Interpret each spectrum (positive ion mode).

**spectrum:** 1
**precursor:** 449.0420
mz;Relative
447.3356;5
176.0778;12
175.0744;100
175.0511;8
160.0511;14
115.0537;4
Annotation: Formula candidates: C23H14FN2O3S2+ 0.20. RT = 11.0 min

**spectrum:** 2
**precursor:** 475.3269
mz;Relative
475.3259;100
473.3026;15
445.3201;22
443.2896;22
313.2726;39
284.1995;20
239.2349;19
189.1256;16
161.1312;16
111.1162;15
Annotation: Low-mass fragments fit 111.1162 C8H15+. RT = 11.4 min

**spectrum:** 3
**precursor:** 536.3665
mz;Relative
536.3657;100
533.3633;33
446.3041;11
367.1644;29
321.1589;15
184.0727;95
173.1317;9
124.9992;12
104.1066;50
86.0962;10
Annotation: Low-mass fragments fit 173.1317 C13H17+, 104.1066 C5H14NO+, 86.0962 C5H12N+. RT = 11.5 min

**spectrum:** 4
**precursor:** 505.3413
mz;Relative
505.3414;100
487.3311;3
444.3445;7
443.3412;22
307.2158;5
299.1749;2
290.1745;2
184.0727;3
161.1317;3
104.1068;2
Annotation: Ion formula probably C32H45N2O3+. Confidence 0.65. RT = 11.1 min.
Peak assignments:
  104.1068: C5H14NO+
  161.1317: C12H17+
  290.1745: C17H24NO3+
  299.1749: C18H23N2O2+
  307.2158: C21H27N2+
  443.3412: C31H43N2+ (loss of CH2O3)
  487.3311: C32H43N2O2+ (loss of H2O)
  505.3414: C32H45N2O3+ precursor

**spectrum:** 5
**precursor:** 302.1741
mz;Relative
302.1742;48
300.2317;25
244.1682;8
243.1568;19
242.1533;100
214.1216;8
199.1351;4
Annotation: C18H24NO3+; most likely C18H23NO3 as [M+H]+. No structure assigned. Confidence 0.83. RT = 11.0 min.
Peak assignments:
  214.1216: C14H16NO+ (loss of C4H8O2)
  242.1533: C16H20NO+ (loss of C2H4O2)
  244.1682: C16H22NO+ (loss of C2H2O2)
  302.1742: C18H24NO3+ precursor

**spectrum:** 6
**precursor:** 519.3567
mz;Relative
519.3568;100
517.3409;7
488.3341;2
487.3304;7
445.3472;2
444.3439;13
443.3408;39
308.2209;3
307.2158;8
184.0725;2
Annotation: Ion formula probably C33H47N2O3+. Confidence 0.53. RT = 11.3 min.
Peak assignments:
  307.2158: C21H27N2+
  443.3408: C31H43N2+ (loss of C2H4O3)
  487.3304: C32H43N2O2+ (loss of CH4O)
  519.3568: C33H47N2O3+ precursor

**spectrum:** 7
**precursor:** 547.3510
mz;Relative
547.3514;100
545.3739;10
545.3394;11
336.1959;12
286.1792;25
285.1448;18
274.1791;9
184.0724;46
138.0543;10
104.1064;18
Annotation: Low-mass fragments fit 104.1064 C5H14NO+. RT = 11.1 min

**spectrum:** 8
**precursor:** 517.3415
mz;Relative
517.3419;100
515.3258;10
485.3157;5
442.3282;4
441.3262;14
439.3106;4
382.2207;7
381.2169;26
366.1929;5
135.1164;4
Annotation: Neutral losses: CH4O to 485.3157. Formula candidates: C33H45N2O3+ 0.34. RT = 11.2 min

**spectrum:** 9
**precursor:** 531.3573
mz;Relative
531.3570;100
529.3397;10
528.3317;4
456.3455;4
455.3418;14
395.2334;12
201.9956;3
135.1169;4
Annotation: Formula candidates: C34H47N2O3+ 0.60. The first would be C34H46N2O3 as [M+H]+. Under C34H47N2O3+: peaks explained: 455.3418 C32H43N2+, 395.2334 C24H31N2O3+. RT = 10.8 min

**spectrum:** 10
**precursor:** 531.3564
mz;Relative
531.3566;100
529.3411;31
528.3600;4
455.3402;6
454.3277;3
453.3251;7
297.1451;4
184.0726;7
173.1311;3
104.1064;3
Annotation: Low-mass fragments fit 104.1064 C5H14NO+. RT = 11.5 min

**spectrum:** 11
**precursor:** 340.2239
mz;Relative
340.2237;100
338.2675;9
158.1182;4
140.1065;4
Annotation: Ion formula C20H31NNaO2+; adduct and structure open. This ion alone may not settle the call. RT = 11.4 min

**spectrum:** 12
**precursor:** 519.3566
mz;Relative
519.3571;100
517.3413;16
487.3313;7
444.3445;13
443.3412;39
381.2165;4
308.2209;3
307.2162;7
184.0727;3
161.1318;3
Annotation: Ion formula probably C33H47N2O3+. Confidence 0.53. RT = 11.3 min.
Peak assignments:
  161.1318: C12H17+
  307.2162: C21H27N2+
  381.2165: C23H29N2O3+
  443.3412: C31H43N2+ (loss of C2H4O3)
  487.3313: C32H43N2O2+ (loss of CH4O)
  519.3571: C33H47N2O3+ precursor

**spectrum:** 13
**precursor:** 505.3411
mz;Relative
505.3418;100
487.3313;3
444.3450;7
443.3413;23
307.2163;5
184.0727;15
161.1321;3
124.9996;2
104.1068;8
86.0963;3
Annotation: Neutral losses: H2O to 487.3313. Low-mass fragments fit 161.1321 C12H17+, 104.1068 C5H14NO+, 86.0963 C5H12N+. RT = 11.0 min

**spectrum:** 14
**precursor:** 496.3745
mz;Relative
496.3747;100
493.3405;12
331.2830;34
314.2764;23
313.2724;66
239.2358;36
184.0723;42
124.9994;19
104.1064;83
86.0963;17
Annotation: A weak lead: LPC O-17:0, C25H54NO6P, [M+H]+. Confidence 0.50. RT = 11.5 min.
Peak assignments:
  86.0963: C5H12N+
  104.1064: C5H14NO+
  124.9994: C2H6O4P+
  184.0723: C5H15NO4P+
  239.2358: C16H31O+
  313.2724: C19H37O3+
  496.3747: C25H55NO6P+ precursor

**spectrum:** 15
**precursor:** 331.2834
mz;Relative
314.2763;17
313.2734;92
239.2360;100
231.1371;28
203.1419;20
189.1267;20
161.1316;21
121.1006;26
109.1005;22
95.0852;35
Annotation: A weak lead: MG 16:0, C19H38O4, [M+H]+. Confidence 0.55. RT = 11.0 min.
Peak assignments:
  95.0852: C7H11+
  109.1005: C8H13+
  161.1316: C12H17+
  239.2360: C16H31O+ (loss of C3H8O3)
  313.2734: C19H37O3+ (loss of H2O)

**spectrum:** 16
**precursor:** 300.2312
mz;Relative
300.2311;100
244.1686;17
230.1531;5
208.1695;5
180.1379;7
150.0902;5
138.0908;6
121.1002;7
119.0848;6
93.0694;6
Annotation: C20H30NO+; most likely C20H29NO as [M+H]+. No structure assigned. Confidence 0.85. RT = 11.4 min.
Peak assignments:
  93.0694: C7H9+
  119.0848: C9H11+
  138.0908: C8H12NO+
  150.0902: C9H12NO+
  180.1379: C11H18NO+
  208.1695: C13H22NO+ (loss of C7H8)
  230.1531: C15H20NO+ (loss of C5H10)
  244.1686: C16H22NO+ (loss of C4H8)
  300.2311: C20H30NO+ precursor

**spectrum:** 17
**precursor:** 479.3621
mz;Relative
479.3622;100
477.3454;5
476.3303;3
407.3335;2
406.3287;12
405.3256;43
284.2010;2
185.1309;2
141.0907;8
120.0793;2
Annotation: Ion formula probably C31H47N2O2+. Confidence 0.51. RT = 11.0 min.
Peak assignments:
  141.0907: C8H13O2+
  284.2010: C19H26NO+
  405.3256: C28H41N2+ (loss of C3H6O2)
  479.3622: C31H47N2O2+ precursor

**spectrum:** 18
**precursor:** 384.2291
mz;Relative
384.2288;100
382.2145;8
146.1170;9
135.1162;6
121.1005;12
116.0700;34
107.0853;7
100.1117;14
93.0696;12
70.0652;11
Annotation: Low-mass fragments fit 116.0700 C5H10NO2+, 107.0853 C8H11+, 100.1117 C6H14N+, 93.0696 C7H9+, 70.0652 C4H8N+. Formula candidates: C20H35NO4P+ 0.26. RT = 11.4 min

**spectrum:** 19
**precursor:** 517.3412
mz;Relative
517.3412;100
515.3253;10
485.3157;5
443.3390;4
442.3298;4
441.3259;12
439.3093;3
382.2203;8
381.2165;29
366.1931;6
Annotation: Neutral losses: CH4O to 485.3157. Formula candidates: C33H45N2O3+ 0.29. RT = 11.2 min

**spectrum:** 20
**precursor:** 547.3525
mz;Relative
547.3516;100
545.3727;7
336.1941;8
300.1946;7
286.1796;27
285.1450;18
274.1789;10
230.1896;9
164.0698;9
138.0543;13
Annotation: Unknown. RT = 10.9 min

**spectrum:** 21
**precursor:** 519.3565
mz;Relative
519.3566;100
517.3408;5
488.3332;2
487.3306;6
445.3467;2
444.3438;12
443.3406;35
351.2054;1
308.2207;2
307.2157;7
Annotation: Ion formula probably C33H47N2O3+. Confidence 0.53. RT = 11.3 min.
Peak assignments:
  307.2157: C21H27N2+
  443.3406: C31H43N2+ (loss of C2H4O3)
  487.3306: C32H43N2O2+ (loss of CH4O)
  519.3566: C33H47N2O3+ precursor

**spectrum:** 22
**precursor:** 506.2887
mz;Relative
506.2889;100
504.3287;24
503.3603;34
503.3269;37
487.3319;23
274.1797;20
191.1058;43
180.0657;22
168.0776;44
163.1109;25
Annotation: Ion formula probably C25H45ClNO7+. The call may need more than this one scan. Confidence 0.53. RT = 11.6 min.
Peak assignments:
  163.1109: C11H15O+
  168.0776: C6H15ClNO2+
  180.0657: C9H10NO3+
  191.1058: C12H15O2+
  274.1797: C17H24NO2+
  506.2889: C25H45ClNO7+ precursor

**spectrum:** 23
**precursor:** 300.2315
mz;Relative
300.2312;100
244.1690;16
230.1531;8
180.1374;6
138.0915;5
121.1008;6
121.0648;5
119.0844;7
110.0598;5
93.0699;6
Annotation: C20H30NO+; most likely C20H29NO as [M+H]+. No structure assigned. Confidence 0.82. RT = 11.4 min.
Peak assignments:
  93.0699: C7H9+
  110.0598: C6H8NO+
  119.0844: C9H11+
  121.0648: C8H9O+
  138.0915: C8H12NO+
  180.1374: C11H18NO+
  230.1531: C15H20NO+ (loss of C5H10)
  244.1690: C16H22NO+ (loss of C4H8)
  300.2312: C20H30NO+ precursor

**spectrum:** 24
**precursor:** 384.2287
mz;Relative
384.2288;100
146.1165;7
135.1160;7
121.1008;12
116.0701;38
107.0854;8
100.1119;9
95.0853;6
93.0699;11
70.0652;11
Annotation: Low-mass fragments fit 116.0701 C5H10NO2+, 107.0854 C8H11+, 100.1119 C6H14N+, 95.0853 C7H11+, 93.0699 C7H9+, 70.0652 C4H8N+. Formula candidates: C20H35NO4P+ 0.26. RT = 11.5 min

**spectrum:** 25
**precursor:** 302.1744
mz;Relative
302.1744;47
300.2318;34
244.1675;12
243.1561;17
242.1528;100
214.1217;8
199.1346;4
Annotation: C18H24NO3+; most likely C18H23NO3 as [M+H]+. No structure assigned. Confidence 0.83. RT = 11.0 min.
Peak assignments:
  214.1217: C14H16NO+ (loss of C4H8O2)
  242.1528: C16H20NO+ (loss of C2H4O2)
  302.1744: C18H24NO3+ precursor

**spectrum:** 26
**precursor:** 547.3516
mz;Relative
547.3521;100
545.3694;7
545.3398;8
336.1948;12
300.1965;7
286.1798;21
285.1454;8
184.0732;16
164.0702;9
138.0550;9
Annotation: Low-mass fragments fit 138.0550 C7H8NO2+. RT = 11.0 min

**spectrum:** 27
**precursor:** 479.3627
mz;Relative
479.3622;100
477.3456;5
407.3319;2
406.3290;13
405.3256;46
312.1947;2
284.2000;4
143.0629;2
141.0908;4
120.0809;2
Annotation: Ion formula probably C31H47N2O2+. Confidence 0.51. RT = 10.9 min.
Peak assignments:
  120.0809: C8H10N+
  141.0908: C8H13O2+
  284.2000: C19H26NO+
  312.1947: C20H26NO2+
  405.3256: C28H41N2+ (loss of C3H6O2)
  479.3622: C31H47N2O2+ precursor

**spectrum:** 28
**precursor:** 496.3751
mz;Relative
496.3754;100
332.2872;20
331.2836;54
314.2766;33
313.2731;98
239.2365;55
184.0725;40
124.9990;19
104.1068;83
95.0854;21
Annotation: A weak lead: LPC O-17:0, C25H54NO6P, [M+H]+. Confidence 0.50. RT = 11.4 min.
Peak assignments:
  95.0854: C7H11+
  104.1068: C5H14NO+
  124.9990: C2H6O4P+
  184.0725: C5H15NO4P+
  239.2365: C16H31O+
  313.2731: C19H37O3+
  496.3754: C25H55NO6P+ precursor

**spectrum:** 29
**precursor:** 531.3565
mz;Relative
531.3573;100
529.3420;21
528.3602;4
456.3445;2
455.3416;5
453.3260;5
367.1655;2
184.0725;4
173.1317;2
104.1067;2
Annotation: Low-mass fragments fit 173.1317 C13H17+, 104.1067 C5H14NO+. RT = 11.5 min

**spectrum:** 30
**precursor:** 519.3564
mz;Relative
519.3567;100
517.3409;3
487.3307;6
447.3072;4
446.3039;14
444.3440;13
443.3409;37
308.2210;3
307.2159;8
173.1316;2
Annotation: Ion formula probably C33H47N2O3+. Confidence 0.53. RT = 11.5 min.
Peak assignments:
  173.1316: C13H17+
  307.2159: C21H27N2+
  443.3409: C31H43N2+ (loss of C2H4O3)
  446.3039: C30H40NO2+ (loss of C3H7NO)
  487.3307: C32H43N2O2+ (loss of CH4O)
  519.3567: C33H47N2O3+ precursor

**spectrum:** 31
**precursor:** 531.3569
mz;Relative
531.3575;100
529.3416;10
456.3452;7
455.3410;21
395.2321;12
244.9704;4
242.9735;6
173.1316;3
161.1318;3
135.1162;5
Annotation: Low-mass fragments fit 173.1316 C13H17+, 161.1318 C12H17+. RT = 10.8 min

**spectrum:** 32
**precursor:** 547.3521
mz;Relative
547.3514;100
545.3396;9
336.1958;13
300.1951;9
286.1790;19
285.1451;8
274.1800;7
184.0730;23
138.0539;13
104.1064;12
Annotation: Low-mass fragments fit 104.1064 C5H14NO+. RT = 11.1 min

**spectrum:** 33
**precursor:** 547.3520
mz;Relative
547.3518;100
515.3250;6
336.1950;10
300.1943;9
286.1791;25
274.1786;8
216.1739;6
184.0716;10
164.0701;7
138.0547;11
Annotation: Neutral losses: CH4O to 515.3250. Low-mass fragments fit 138.0547 C7H8NO2+. RT = 11.0 min

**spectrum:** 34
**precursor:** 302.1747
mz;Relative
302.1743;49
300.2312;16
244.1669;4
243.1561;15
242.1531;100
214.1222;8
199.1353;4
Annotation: C18H24NO3+; most likely C18H23NO3 as [M+H]+. No structure assigned. Confidence 0.83. RT = 11.0 min.
Peak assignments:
  214.1222: C14H16NO+ (loss of C4H8O2)
  242.1531: C16H20NO+ (loss of C2H4O2)
  302.1743: C18H24NO3+ precursor

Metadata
Organism: Dysidea (sponge)
Setting: Solomon Islands
Method: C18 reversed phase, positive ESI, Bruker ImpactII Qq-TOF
Extract: dichloromethane-methanol (1:1)
Material: frozen sponge tissue
Project: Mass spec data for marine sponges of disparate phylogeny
Tags: Marine sponge, Natural products
